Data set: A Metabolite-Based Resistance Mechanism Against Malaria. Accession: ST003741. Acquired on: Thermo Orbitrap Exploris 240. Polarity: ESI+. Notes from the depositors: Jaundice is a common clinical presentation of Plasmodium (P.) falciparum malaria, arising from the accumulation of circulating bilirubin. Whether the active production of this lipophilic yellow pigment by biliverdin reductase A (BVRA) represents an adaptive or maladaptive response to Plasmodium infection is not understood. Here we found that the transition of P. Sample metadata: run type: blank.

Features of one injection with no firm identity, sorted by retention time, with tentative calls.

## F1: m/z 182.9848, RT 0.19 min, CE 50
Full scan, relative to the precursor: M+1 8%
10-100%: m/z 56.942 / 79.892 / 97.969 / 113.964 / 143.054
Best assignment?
Reads as inorganic or metal-containing ion. Estimated probability 0.65.

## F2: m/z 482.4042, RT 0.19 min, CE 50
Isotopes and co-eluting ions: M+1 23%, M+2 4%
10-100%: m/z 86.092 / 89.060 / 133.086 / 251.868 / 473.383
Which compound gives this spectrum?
The ion is C25H56NO7+. A better scan would help confirm this. Some main peaks are unassigned, so the spectrum may be mixed.

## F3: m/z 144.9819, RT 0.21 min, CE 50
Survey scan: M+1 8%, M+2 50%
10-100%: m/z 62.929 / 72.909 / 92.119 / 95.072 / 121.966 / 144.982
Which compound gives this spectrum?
Reads as inorganic or metal-containing ion. Estimated probability 0.65.

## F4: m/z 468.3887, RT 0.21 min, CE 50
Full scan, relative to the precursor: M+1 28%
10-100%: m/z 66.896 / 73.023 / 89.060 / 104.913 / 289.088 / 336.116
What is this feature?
Tentative composition C24H54NO7+. A better scan would help confirm this. Some main peaks are unassigned, so the spectrum may be mixed.

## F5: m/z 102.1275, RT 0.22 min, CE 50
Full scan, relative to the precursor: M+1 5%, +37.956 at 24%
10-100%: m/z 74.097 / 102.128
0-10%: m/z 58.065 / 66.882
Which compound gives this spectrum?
Ion C6H16N+, likely [M+H]+ of C6H15N; structure open. Likely class: Organonitrogen compounds. Estimated probability 0.76.
Fragment ions: 58.065 C3H8N+; 74.097 C4H12N+; 102.128 C6H16N+ (precursor)
Structure candidates for C6H15N [M+H]+, most likely first: Triethylamine, CCN(CC)CC 30%; hexylamine, CCCCCCN 14%; something else 56%

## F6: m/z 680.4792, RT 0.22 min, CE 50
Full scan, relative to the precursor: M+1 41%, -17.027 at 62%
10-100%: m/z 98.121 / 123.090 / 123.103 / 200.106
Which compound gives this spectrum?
The ion is C42H67NO4P+. Another ion of the same compound would help confirm this.

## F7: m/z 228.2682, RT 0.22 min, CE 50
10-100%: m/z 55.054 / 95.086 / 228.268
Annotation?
Tentative composition C15H34N+. The spectrum may be mixed.

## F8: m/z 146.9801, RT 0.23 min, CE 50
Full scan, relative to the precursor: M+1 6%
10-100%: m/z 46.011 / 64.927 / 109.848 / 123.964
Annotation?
Reads as inorganic or metal-containing ion. Estimated probability 0.65.

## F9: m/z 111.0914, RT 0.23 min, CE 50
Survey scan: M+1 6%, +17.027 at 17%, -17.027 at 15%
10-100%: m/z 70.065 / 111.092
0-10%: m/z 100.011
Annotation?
The ion is C6H11N2+. A better scan would help confirm this. Estimated probability 0.96.
Fragment ions: 70.065 C4H8N+; 111.092 C6H11N2+ (precursor)

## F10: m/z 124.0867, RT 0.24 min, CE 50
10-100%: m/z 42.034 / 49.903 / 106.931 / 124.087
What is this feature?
Ion C6H10N3+, likely [M+H]+ of C6H9N3; structure open. Estimated probability 0.71.
Fragment ions: 42.034 C2H4N+; 124.087 C6H10N3+ (precursor)
Structure candidates for C6H9N3 [M+H]+, most likely first: benzene-1,3,5-triamine, Nc1cc(N)cc(N)c1 25%; something else 75%

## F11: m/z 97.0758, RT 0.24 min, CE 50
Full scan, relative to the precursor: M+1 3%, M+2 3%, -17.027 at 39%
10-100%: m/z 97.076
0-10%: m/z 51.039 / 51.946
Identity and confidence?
Tentative composition C5H9N2+. A better scan would help confirm this.

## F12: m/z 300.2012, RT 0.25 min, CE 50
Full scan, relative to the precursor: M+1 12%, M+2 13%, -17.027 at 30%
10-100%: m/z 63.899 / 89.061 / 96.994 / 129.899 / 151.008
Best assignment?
The ion is C12H30NO7+. A better scan would help confirm this. Some main peaks are unassigned, so the spectrum may be mixed.

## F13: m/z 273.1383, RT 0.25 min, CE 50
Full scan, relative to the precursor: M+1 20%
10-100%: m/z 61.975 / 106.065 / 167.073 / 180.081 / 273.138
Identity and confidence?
Ion C19H17N2+, likely [M+H]+ of C19H16N2; structure open. Estimated probability 0.87.
Fragment ions: 106.065 C7H8N+; 167.073 C12H9N+•; 180.081 C13H10N+; 273.138 C19H17N2+ (precursor)
Structure candidates for C19H16N2 [M+H]+, most likely first: 9-(2-pyridin-2-ylethyl)carbazole, c1ccc(CCn2c3ccccc3c3ccccc32)nc1 30%; 9-(2-pyridin-4-ylethyl)carbazole, c1ccc2c(c1)c1ccccc1n2CCc1ccncc1 18%; 3-(carbazol-9-ylmethyl)aniline, Nc1cccc(Cn2c3ccccc3c3ccccc32)c1 5%; something else 47%

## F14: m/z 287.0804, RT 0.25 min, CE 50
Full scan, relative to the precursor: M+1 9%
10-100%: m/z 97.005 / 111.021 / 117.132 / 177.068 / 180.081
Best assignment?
Tentative composition C9H21O6P2+. A better scan would help confirm this. Estimated probability 0.70.
Fragment ions: 97.005 CH6O3P+; 111.021 C2H8O3P+; 177.068 C7H14O3P+
Structure candidates for C9H20O6P2 [M+H]+, most likely first: CCC1(COP(C)(=O)OC)COP(C)(=O)OC1 33%; something else 67%

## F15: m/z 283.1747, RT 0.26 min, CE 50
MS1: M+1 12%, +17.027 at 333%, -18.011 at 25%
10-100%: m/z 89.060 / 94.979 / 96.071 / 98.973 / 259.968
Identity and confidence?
The ion is C12H27O7+. A better scan would help confirm this. Some main peaks are unassigned, so the spectrum may be mixed.
